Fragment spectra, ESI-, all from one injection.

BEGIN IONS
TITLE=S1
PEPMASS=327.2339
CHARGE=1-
327.2327 100 C22H31O2- (precursor)
281.2497 70
283.2436 53 C21H31- (CO2 lost)
59.0141 22 C2H3O2-
281.2849 10
229.1956 9 C17H25- (C5H6O2 lost)
309.2444 6
300.9504 5
57.0348 4 C3H5O-
284.2469 3
69.0331 3
282.2526 3
249.1868 3
167.9937 2
END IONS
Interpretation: The ion is C22H31O2-. Likely class: Fatty Acyls. Possibly formed in the source. (p = 0.99). Observed at 7.5 min. CE 28.

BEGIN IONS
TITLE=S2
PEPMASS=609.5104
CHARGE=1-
609.5104 100 C37H69O6- (precursor)
507.4762 11
61.9882 11
59.0141 7 C2H3O2-
563.5039 6 C36H67O4- (CH2O2 lost)
591.5198 6
87.0087 6 C3H3O3-
57.0348 5 C3H5O-
99.0454 5 C5H7O2-
549.4711 5
71.0131 5 C3H3O2-
300.9650 5
73.0288 5 C3H5O2-
97.0659 4 C6H9O-
END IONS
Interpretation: Ion formula probably C37H69O6-. This scan alone may not settle the call. (p = 0.69). Observed at 7.5 min. CE 28.

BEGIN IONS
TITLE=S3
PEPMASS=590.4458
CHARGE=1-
590.4454 100 C32H64NO6S- (precursor)
350.2392 3
57.0348 2 C3H5O-
333.2107 2 C17H33O4S-
300.9500 2
336.2224 2 C16H34NO4S-
319.1948 1 C16H31O4S-
546.5319 1
80.9649 1 HO3S-
378.2325 1 C18H36NO5S-
547.5454 1
79.9568 1
300.9907 1
61.9882 1
END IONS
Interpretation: Ion formula probably C32H64NO6S-. This scan alone may not settle the call. (p = 0.77). Observed at 7.9 min. CE 28.

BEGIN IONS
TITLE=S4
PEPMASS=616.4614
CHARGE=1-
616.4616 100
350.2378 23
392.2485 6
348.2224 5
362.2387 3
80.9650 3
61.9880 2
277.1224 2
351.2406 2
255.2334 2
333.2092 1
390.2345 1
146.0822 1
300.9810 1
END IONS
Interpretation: Formula candidates: C34H66NO6S- 0.40. Observed at 7.6 min. CE 28.

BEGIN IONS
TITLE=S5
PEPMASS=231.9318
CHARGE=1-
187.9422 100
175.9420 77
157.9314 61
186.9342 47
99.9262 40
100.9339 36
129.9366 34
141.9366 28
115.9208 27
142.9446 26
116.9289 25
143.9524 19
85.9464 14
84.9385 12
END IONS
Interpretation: Likely inorganic or metal-containing ion. (p = 0.80). Observed at 7.7 min. CE 28.

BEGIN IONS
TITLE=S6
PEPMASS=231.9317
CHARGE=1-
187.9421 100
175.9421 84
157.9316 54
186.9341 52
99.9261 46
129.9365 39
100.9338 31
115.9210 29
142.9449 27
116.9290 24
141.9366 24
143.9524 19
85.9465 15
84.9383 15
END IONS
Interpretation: Likely inorganic or metal-containing ion. (p = 0.80). Observed at 7.4 min. CE 28.

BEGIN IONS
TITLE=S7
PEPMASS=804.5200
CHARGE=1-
804.5200 100 C45H75NO9P- (precursor)
281.2501 80 C18H33O2-
283.2648 26 C18H35O2-
83.0501 24 C5H7O-
343.2288 17 C22H31O3-
78.9588 14 O3P-
253.2183 14 C16H29O2-
140.0121 12 C2H7NO4P-
71.0495 11 C4H7O-
196.0388 11 C5H11NO5P-
341.2126 8 C22H29O3-
152.9971 7
153.0917 6 C9H13O2-
297.2234 5 C21H29O-
END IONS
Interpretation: Likely the lipid PE 40:7;O (C45H76NO9P, [M-H]-). (p = 0.89). Observed at 7.8 min. CE 28.

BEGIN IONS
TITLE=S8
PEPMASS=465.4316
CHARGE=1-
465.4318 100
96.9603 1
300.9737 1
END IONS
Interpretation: The ion is C30H57O3-. Possibly formed in the source. Observed at 7.6 min. CE 28.

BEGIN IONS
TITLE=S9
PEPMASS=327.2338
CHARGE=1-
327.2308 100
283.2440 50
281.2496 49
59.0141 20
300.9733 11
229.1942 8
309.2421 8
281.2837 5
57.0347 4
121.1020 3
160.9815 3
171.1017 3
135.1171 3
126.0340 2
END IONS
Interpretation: Losses from the precursor: CO2 to 283.2440. By mass alone: 121.1020 C9H13-, 59.0141 C2H3O2-, 57.0347 C3H5O-. Observed at 7.8 min. CE 28.

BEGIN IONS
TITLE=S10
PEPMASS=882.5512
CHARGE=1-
255.2332 100 C16H31O2-
822.5309 67 C45H77NO10P- (C2H4O2 lost)
78.9588 17 O3P-
480.3094 16 C23H47NO7P-
804.5219 15 C45H75NO9P- (C2H6O3 lost)
882.5414 13 C47H81NO12P- (precursor)
823.5315 11
818.5308 9
168.0429 8 C4H11NO4P-
152.9964 8 C3H6O5P-
61.9883 8
224.0697 8 C7H15NO5P-
83.0501 8 C5H7O-
341.2137 8 C22H29O3-
END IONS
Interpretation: Ion C47H81NO12P-, likely [M+HCOO]- of C46H80NO10P; structure open. Likely class: Glycerophospholipids. (p = 0.93). Observed at 7.5 min. CE 28.

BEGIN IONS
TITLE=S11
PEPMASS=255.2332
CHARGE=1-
255.2332 100 C16H31O2- (precursor)
87.0089 1
123.0820 1 C8H11O-
59.0142 1 C2H3O2-
57.0347 1 C3H5O-
167.0709 1
211.1347 1
149.0962 1
193.1602 1 C13H21O- (C3H10O lost)
73.0290 1 C3H5O2-
END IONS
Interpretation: The ion is C16H31O2-. Possibly formed in the source. (p = 0.98). Observed at 7.8 min. CE 28.

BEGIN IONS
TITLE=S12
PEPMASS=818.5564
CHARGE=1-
758.5342 100 C41H77NO9P- (C2H4O2 lost)
279.2333 87 C18H31O2-
295.2285 81 C18H31O3-
255.2334 79 C16H31O2-
277.2179 38 C18H29O2-
280.2370 38
171.1028 22 C9H15O3-
294.2163 15
293.2131 15 C18H29O3-
759.5389 14
305.2495 13 C20H33O2-
327.2335 11 C22H31O2-
306.2532 10
152.9958 10 C3H6O5P-
END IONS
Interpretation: Ion C43H81NO11P-, likely [M+HCOO]- of C42H80NO9P; structure open. Likely class: Glycerophospholipids. (p = 0.96). Observed at 7.5 min. CE 28.

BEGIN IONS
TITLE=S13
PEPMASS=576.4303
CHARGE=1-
576.4302 100 C31H62NO6S- (precursor)
336.2220 18 C16H34NO4S-
350.2379 11 C17H36NO4S-
378.2323 6 C18H36NO5S-
300.9709 6
322.2053 4 C15H32NO4S-
392.2459 3
64.0479 3
64.0518 2
140.0121 2 C6H4O4-•
61.9881 2
533.4969 2
351.3304 2
78.9585 2
END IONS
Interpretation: Ion formula probably C31H62NO6S-. (p = 0.51). Observed at 7.5 min. CE 28.

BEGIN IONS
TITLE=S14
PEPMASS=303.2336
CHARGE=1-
303.2338 100 C20H31O2- (precursor)
259.2435 10 C19H31- (CO2 lost)
59.0141 8 C2H3O2-
300.9655 7
87.0088 5
257.1031 3
205.1960 2 C15H25- (C5H6O2 lost)
57.0346 2 C3H5O-
101.0252 2
70.0706 2
73.0287 2 C3H5O2-
257.1387 2
89.0243 1
185.0566 1
END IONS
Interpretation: Ion formula probably C20H31O2-. This scan alone may not settle the call. (p = 0.87). Observed at 7.4 min. CE 28.

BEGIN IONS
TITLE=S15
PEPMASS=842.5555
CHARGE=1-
782.5352 100 C43H77NO9P- (C2H4O2 lost)
303.2336 61 C20H31O2-
255.2334 57 C16H31O2-
281.2493 46 C18H33O2-
319.2288 30 C20H31O3-
329.2496 27 C22H33O2-
96.9699 18 H2O4P-
78.9585 16 O3P-
783.5384 16
293.2137 14 C18H29O3-
152.9961 14 C3H6O5P-
179.1079 13 C11H15O2-
304.2375 11
140.0123 10 C2H7NO4P-
END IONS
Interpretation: Ion C45H81NO11P-, likely [M+HCOO]- of C44H80NO9P; structure open. Likely class: Glycerophospholipids. (p = 0.83). Observed at 7.6 min. CE 28.

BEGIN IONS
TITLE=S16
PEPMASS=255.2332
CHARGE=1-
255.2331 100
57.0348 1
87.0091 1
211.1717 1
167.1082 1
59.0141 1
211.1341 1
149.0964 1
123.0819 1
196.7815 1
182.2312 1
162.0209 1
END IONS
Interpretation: The ion is C16H31O2-. Possibly formed in the source. Observed at 7.6 min. CE 28.

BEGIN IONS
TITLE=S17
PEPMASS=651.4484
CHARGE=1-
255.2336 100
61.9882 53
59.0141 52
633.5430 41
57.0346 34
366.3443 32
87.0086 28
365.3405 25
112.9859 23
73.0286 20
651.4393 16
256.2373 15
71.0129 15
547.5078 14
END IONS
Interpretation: By mass alone: 87.0086 C3H3O3-, 59.0141 C2H3O2-, 57.0346 C3H5O-. Observed at 7.5 min. CE 28.

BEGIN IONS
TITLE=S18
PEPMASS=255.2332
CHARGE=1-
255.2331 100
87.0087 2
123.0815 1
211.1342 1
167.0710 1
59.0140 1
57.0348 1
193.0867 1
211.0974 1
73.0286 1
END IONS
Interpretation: The ion is C16H31O2-. Possibly formed in the source. Observed at 7.5 min. CE 28.

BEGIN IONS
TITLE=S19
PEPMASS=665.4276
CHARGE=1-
255.2332 100 C16H31O2-
78.9587 12
61.9882 10
59.0140 9 C2H3O2-
300.9554 6
139.0399 6 C7H7O3-
256.2363 6
357.0905 5
251.1283 4 C14H19O4-
97.0293 4 C5H5O2-
111.0450 3
57.0346 3
END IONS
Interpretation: Ion formula probably C37H61O10-. (p = 0.78). Observed at 7.5 min. CE 28.

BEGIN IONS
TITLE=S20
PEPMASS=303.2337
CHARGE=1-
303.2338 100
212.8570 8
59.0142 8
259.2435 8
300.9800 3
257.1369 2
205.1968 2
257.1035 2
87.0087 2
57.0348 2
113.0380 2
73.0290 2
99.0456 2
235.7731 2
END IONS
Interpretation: The ion is C20H31O2-. This scan alone may not settle the call. Observed at 7.8 min. CE 28.

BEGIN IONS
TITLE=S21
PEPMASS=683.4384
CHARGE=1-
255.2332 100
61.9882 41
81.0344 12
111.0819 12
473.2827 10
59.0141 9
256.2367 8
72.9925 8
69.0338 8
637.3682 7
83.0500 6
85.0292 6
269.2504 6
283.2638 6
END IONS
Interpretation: By mass alone: 111.0819 C7H11O-, 85.0292 C4H5O2-, 59.0141 C2H3O2-. Observed at 7.6 min. CE 28.

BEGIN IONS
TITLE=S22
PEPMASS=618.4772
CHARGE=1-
618.4777 100 C34H68NO6S- (precursor)
350.2378 36 C17H36NO4S-
392.2486 10 C19H38NO5S-
277.1232 5
351.2411 3
146.0825 3 C6H12NO3-
278.1264 2
333.2112 2 C17H33O4S-
352.2383 1
217.1192 1
572.4208 1
END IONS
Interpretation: Ion C34H68NO6S-, likely [M-H]- of C34H69NO6S; structure open. Likely class: Fatty Acyls. (p = 0.75). Observed at 7.9 min. CE 28.
Possible structures for C34H69NO6S [M-H]- (probability): Sulfobacin A, CC(C)CCCCCCCCCCCC(O)CC(=O)NC(CS(=O)(=O)O)C(O)CCCCCCCCCCCC(C)C 49%; not listed 51%

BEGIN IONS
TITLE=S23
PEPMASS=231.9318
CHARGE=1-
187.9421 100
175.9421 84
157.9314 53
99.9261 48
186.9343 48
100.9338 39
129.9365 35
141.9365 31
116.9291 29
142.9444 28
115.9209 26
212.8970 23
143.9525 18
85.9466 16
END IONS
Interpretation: Likely inorganic or metal-containing ion. (p = 0.80). Observed at 7.6 min. CE 28.

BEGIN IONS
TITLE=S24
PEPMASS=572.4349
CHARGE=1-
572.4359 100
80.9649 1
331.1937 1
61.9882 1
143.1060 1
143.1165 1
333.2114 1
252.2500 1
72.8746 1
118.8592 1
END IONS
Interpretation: The ion is C32H62NO5S-. This scan alone may not settle the call. Observed at 7.6 min. CE 28.

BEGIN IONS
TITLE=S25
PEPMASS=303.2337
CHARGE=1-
303.2339 100 C20H31O2- (precursor)
259.2433 8 C19H31- (CO2 lost)
59.0141 8 C2H3O2-
300.9703 7
87.0087 3
57.0346 3 C3H5O-
257.1048 2
73.0288 2 C3H5O2-
205.1970 2 C15H25- (C5H6O2 lost)
169.7940 2
87.0446 1 C4H7O2-
END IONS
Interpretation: A weak lead: FA 20:4, C20H32O2, [M-H]-. This scan alone may not settle the call. (p = 0.56). Observed at 7.6 min. CE 28.

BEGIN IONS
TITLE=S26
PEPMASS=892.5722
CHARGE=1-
832.5520 100 C47H79NO9P- (C2H4O2 lost)
281.2505 49
892.5819 22 C49H83NO11P- (precursor)
283.2654 21 C18H35O2-
846.5589 19
833.5604 18 C47H80NO9P-•
83.0500 14 C5H7O-
78.9587 14 O3P-
152.9961 13 C3H6O5P-
343.2298 8 C22H31O3-
80.9651 8
79.9571 7
112.9859 6
168.0434 6 C4H11NO4P-
END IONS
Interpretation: Likely the lipid PC 40:7;O (C48H82NO9P, [M+HCOO]-). (p = 0.88). Observed at 7.7 min. CE 28.

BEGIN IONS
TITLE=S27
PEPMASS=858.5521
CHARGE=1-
255.2335 100 C16H31O2-
798.5300 89 C43H77NO10P- (C2H4O2 lost)
858.5447 19 C45H81NO12P- (precursor)
317.2127 16 C20H29O3-
799.5321 15
61.9882 13
78.9585 12 O3P-
480.3100 11 C23H47NO7P-
168.0437 11 C4H11NO4P-
780.5177 10 C43H75NO9P- (C2H6O3 lost)
273.2209 9
794.5308 9
212.9879 8
155.0718 7 C8H11O3-
END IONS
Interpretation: Ion formula probably C45H81NO12P-. Likely class: Glycerophospholipids. (p = 0.81). Observed at 7.5 min. CE 28.

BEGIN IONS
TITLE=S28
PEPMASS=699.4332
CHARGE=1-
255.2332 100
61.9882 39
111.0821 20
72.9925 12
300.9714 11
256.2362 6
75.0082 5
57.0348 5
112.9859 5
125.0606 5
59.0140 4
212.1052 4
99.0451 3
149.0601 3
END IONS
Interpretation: By mass alone: 111.0821 C7H11O-, 75.0082 C2H3O3-. Observed at 7.6 min. CE 28.

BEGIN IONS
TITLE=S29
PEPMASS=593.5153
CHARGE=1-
575.5058 100 C37H67O4- (H2O lost)
531.5159 80 C36H67O2- (CH2O3 lost)
352.2375 38
547.5118 37 C36H67O3- (CH2O2 lost)
300.9719 35
353.2406 33
59.0142 28 C2H3O2-
65.9460 21
503.5212 20 C35H67O- (C2H2O4 lost)
61.9881 14
394.2438 13
73.0290 12 C3H5O2-
395.2517 12
576.5051 11
END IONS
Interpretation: Ion formula probably C37H69O5-. (p = 0.76). Observed at 7.5 min. CE 28.

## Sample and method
Species: Mus musculus
MS platform: Thermo Q Exactive HF hybrid Orbitrap
Study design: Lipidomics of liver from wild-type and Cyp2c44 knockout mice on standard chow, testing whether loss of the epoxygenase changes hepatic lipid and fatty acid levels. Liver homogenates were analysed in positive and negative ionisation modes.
Material: liver
Medium: standard chow diet
Data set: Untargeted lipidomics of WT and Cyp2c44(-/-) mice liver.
